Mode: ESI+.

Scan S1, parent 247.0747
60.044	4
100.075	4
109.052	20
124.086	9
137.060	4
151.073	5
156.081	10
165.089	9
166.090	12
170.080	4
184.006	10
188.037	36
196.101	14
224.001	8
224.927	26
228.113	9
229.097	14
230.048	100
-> Neutral losses: NH3 to 230.048. Small ions: 156.081 C11H10N+. Candidate ion formulas, none certain: C9H15N2O4S+ (score 0.37, explains 46%). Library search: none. It comes off at 1.1 min.

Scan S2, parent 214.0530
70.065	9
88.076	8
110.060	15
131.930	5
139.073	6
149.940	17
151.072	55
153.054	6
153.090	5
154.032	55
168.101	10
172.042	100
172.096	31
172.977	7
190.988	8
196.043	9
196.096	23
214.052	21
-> Likely formula C9H11NO3S ([M+H]+, ion C9H12NO3S+). It comes off at 1.5 min.
Peaks: 70.065 C4H8N+ | 110.060 C6H8NO+ | 153.054 C8H9O3+ (loss of CH3NS) | 154.032 C7H8NOS+ (loss of C2H4O2) | 172.042 C7H10NO2S+ (loss of C2H2O) | 196.043 C9H10NO2S+ (loss of H2O) | 214.052 C9H12NO3S+ (precursor)

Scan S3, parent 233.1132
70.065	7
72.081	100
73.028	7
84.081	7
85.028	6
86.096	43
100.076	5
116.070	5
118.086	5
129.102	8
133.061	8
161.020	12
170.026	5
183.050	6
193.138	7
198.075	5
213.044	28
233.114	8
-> Likely formula C9H16N2O5 ([M+H]+, ion C9H17N2O5+). Likely class: Carboxylic acids and derivatives. It comes off at 0.3 min.
Peaks: 70.065 C4H8N+ | 72.081 C4H10N+ | 73.028 C3H5O2+ | 84.081 C5H10N+ | 85.028 C4H5O2+ | 86.096 C5H12N+ | 100.076 C5H10NO+ | 116.070 C5H10NO2+ | 118.086 C5H12NO2+ | 129.102 C6H13N2O+ | 133.061 C4H9N2O3+ | 198.075 C9H12NO4+ (loss of H2O + NH3) | 233.114 C9H17N2O5+ (precursor)

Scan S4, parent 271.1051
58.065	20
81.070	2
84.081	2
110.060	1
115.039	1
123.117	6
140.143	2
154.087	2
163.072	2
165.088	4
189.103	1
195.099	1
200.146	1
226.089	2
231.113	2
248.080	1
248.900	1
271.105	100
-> Small ions: 154.087 C8H12NO2+, 123.117 C9H15+, 115.039 C5H7O3+, 110.060 C6H8NO+, 84.081 C5H10N+, 81.070 C6H9+, 58.065 C3H8N+. No confident formula. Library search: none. It comes off at 2.5 min.

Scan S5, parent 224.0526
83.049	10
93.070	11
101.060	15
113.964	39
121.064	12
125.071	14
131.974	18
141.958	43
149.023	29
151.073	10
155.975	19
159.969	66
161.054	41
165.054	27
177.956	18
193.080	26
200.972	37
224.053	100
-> Ion formula probably C8H11NNaO5+. Another ion of the same compound would help confirm this. Much of the strong signal is not assigned to this ion. It comes off at 0.4 min.

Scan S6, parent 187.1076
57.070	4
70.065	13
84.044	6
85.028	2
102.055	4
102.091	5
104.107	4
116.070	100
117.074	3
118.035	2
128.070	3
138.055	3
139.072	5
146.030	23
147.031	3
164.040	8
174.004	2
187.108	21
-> Likely formula C8H14N2O3 ([M+H]+, ion C8H15N2O3+). Likely class: Carboxylic acids and derivatives. It comes off at 0.3 min.
Possible structures for C8H14N2O3 [M+H]+ (probability): Alanyl-proline, CC(N)C(=O)N1CCCC1C(=O)O (0.34) | 1-[2-(methylamino)acetyl]pyrrolidine-2-carboxylic acid, CNCC(=O)N1CCCC1C(=O)O (0.03) | something else (0.63)
Peaks: 57.070 C4H9+ | 70.065 C4H8N+ | 84.044 C4H6NO+ | 102.091 C5H12NO+ (loss of C3H3NO2) | 116.070 C5H10NO2+ (loss of C3H5NO) | 187.108 C8H15N2O3+ (precursor)

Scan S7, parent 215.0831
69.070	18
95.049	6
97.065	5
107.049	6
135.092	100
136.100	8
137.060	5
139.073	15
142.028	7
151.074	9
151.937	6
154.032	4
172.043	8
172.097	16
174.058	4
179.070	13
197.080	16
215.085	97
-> Small ions: 137.060 C8H9O2+, 135.092 C8H11N2+, 107.049 C7H7O+, 97.065 C6H9O+, 95.049 C6H7O+, 69.070 C5H9+. No confident formula. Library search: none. It comes off at 1.9 min.

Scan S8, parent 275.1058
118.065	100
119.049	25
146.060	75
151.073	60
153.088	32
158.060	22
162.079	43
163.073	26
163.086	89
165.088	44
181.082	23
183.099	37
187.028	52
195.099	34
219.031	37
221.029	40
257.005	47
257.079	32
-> Small ions: 118.065 C8H8N+. No confident formula. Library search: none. It comes off at 1.2 min.

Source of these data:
Organism: Alternaria
Mass spectrometer: Q Exactive
Study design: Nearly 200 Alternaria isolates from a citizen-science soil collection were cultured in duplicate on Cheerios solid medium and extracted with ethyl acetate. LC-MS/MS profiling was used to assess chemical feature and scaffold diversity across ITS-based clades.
Extract: ethyl acetate
Time: 3 weeks
Method: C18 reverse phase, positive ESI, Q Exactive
Material: fungal culture extract
Project: Chemical and Genetic Fungal Diversity
MassIVE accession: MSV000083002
